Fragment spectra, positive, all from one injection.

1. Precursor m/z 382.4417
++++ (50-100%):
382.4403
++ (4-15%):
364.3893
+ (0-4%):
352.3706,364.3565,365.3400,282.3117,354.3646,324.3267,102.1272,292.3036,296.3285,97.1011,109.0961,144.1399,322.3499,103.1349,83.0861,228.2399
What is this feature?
Low-mass fragments fit 102.1272 C6H16N+, 97.1011 C7H13+, 83.0861 C6H11+. Retention time: 307 s.

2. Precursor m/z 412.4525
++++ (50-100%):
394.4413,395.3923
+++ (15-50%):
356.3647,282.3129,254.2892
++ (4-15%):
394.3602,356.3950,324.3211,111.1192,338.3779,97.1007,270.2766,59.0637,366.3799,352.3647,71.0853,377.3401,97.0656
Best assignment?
Precursor loses H2O to 394.4413. Low-mass fragments fit 97.1007 C7H13+, 97.0656 C6H9O+, 71.0853 C5H11+. Retention time: 307 s.

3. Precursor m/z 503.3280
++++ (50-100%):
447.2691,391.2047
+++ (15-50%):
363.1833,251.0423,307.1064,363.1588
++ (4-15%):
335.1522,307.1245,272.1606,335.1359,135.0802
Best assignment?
The ion is C30H48O4P+. This scan alone may not settle the call. Retention time: 307 s.

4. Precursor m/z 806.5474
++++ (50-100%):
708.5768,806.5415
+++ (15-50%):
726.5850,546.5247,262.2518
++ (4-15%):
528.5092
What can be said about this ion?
Tentatively the lipid SHexCer 36:2;O2 (C42H79NO11S, [M+H]+). Retention time: 308 s.
Peak formulas, by exact mass: m/z 262.2518 C18H32N+; m/z 546.5247 C36H68NO2+; m/z 708.5768 C42H78NO7+; m/z 726.5850 C42H80NO8+; m/z 806.5415 precursor

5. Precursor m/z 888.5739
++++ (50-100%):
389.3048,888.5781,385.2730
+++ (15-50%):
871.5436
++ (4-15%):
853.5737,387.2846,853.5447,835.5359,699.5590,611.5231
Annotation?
Best ion formula, uncertain: C50H83NO10P+. Retention time: 308 s.
Peak formulas, by exact mass: m/z 389.3048 C25H41O3+; m/z 611.5231 C37H71O6+; m/z 888.5781 precursor

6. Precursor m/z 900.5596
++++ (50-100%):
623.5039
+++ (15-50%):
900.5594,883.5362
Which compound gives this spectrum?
Likely formula C47H79O13P ([M+NH4]+, ion C47H83NO13P+). Class: Glycerophospholipids. Retention time: 311 s.
Peak formulas, by exact mass: m/z 883.5362 C47H80O13P+; m/z 900.5594 precursor

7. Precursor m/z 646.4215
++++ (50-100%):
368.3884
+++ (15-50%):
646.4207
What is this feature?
Tentatively the lipid LPC 24:0 (C32H66NO7P, [M+K]+). This ion alone may not settle the call. Retention time: 312 s.
Peak formulas, by exact mass: m/z 368.3884 C24H50NO+; m/z 646.4207 precursor

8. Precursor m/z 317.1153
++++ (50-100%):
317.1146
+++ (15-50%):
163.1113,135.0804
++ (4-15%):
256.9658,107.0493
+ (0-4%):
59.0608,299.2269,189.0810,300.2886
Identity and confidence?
Low-mass fragments fit 107.0493 C7H7O+, 59.0608 C2H7N2+. Formula candidates: C16H18ClN4O+, score 0.12. Retention time: 314 s.

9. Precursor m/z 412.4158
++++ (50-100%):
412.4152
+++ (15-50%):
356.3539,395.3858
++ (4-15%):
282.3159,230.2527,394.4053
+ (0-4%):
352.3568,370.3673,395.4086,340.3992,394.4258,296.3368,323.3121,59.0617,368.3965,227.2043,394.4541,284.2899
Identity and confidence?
Best ion formula, uncertain: C26H54NO2+. Retention time: 317 s.
Peak formulas, by exact mass: m/z 282.3159 C19H40N+; m/z 352.3568 C23H46NO+; m/z 356.3539 C22H46NO2+; m/z 370.3673 C23H48NO2+; m/z 394.4053 C26H52NO+; m/z 412.4152 precursor

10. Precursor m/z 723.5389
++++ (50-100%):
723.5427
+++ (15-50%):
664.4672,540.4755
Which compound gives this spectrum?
Tentatively the lipid SM 34:2;O2 (C39H77N2O6P, [M+Na]+). Retention time: 318 s.
Peak formulas, by exact mass: m/z 664.4672 C36H68NNaO6P+; m/z 723.5427 precursor

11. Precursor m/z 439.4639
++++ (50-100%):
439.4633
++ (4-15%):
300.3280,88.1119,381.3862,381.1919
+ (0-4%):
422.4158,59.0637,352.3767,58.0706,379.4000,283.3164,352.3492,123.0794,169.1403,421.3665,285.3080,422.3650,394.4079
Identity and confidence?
Best ion formula, uncertain: C28H59N2O+. This scan alone may not settle the call. Retention time: 319 s.

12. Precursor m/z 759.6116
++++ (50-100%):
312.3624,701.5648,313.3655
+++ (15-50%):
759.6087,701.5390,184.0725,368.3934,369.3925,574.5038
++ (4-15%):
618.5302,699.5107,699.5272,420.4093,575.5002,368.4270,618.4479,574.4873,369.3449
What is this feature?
Best ion formula, uncertain: C44H85N2NaO4P+. This scan alone may not settle the call. Retention time: 320 s.
Peak formulas, by exact mass: m/z 312.3624 C21H46N+; m/z 368.4270 C25H54N+; m/z 701.5390 C40H75N2NaO4P+; m/z 701.5648 C42H79NaO4P+; m/z 759.6087 precursor

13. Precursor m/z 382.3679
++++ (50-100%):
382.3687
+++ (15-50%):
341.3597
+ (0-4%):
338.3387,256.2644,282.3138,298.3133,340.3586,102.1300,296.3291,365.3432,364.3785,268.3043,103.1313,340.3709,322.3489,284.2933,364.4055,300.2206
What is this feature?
Best ion formula, uncertain: C24H48NO2+. This scan alone may not settle the call. Retention time: 322 s.

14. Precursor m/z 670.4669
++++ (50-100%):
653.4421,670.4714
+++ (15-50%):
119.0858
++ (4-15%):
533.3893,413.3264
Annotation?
Likely formula C40H60O7 ([M+NH4]+, ion C40H64NO7+). Retention time: 323 s.
Peak formulas, by exact mass: m/z 119.0858 C9H11+; m/z 413.3264 C24H45O5+; m/z 653.4421 C40H61O7+; m/z 670.4714 precursor
Chance of each structure for C40H60O7 [M+NH4]+: CCCCCCCCCCCCCCCCCC(=O)OCC(O)C1OC(c2ccc(C)cc2)OC2COC(c3ccc(C)cc3)OC21 0.30; CCCCCCCCCCCCCCCCCC(=O)OCC(O)C1OC(c2ccc(C)c(C)c2)OC2COC(c3ccccc3)OC21 (in silico) 0.03; CCCCCCCCCCCCCCCC(=O)OCC(O)C1OC(c2ccc(CC)cc2)OC2COC(c3ccc(CC)cc3)OC21 (in silico) 0.03; not listed 0.64

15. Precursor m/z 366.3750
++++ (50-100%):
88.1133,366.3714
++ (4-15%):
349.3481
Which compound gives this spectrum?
Best ion formula, uncertain: C24H48NO+. This scan alone may not settle the call. Retention time: 324 s.

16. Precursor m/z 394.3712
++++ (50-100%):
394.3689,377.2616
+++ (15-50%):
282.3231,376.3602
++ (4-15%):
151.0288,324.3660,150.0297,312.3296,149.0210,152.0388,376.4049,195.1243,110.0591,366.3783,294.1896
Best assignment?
Precursor loses H2O to 376.3602. Low-mass fragments fit 150.0297 C6H4N3O2+. Retention time: 324 s.

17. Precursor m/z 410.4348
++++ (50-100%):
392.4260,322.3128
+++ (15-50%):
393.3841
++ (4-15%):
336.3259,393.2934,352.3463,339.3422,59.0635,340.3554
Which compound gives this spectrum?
The ion is C27H56NO+. This scan alone may not settle the call. Retention time: 324 s.

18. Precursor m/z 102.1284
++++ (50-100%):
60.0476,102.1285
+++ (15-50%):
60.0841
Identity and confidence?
Best ion formula, uncertain: C6H16N+. Retention time: 326 s.

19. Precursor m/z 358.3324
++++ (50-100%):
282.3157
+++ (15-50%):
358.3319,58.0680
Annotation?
Best ion formula, uncertain: C21H44NO3+. Retention time: 327 s.
Peak formulas, by exact mass: m/z 282.3157 C19H40N+; m/z 358.3319 precursor

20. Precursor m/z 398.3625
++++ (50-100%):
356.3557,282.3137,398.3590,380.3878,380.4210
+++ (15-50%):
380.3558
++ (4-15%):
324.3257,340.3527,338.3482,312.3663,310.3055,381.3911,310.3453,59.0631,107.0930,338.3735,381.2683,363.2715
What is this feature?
The ion is C24H48NO3+. This scan alone may not settle the call. Retention time: 327 s.

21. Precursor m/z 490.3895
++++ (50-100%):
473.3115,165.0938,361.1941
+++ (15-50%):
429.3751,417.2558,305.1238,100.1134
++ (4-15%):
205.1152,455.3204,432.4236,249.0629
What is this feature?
Best ion formula, uncertain: C30H52NO4+. This scan alone may not settle the call. Retention time: 328 s.

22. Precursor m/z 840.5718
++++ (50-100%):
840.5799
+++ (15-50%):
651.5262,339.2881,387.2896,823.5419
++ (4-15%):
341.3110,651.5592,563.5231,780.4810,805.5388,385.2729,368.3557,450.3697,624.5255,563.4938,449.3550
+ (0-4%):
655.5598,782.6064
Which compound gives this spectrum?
Likely formula C46H79O10P ([M+NH4]+, ion C46H83NO10P+). This scan alone may not settle the call. Retention time: 331 s.
Peak formulas, by exact mass: m/z 339.2881 C21H39O3+; m/z 387.2896 C25H39O3+; m/z 450.3697 C24H53NO4P+; m/z 805.5388 C46H78O9P+; m/z 840.5799 precursor

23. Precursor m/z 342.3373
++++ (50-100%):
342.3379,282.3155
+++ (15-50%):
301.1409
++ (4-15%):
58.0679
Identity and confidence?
Best ion formula, uncertain: C21H44NO2+. Retention time: 332 s.
Peak formulas, by exact mass: m/z 282.3155 C19H40N+; m/z 342.3379 precursor

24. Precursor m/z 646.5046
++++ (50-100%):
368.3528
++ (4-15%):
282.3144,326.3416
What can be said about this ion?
Formula candidates: C39H68NO6+, score 0.50. Retention time: 333 s.

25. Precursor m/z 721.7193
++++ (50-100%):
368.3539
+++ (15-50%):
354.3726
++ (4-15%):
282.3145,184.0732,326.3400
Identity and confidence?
Formula candidates: C46H93N2O3+, score 0.22. Retention time: 333 s.

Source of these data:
Organism: Mus musculus
Treatment: control diet
Material: dorsal root ganglia
Strain: C57BL/6
Time: 16 weeks of age
Study: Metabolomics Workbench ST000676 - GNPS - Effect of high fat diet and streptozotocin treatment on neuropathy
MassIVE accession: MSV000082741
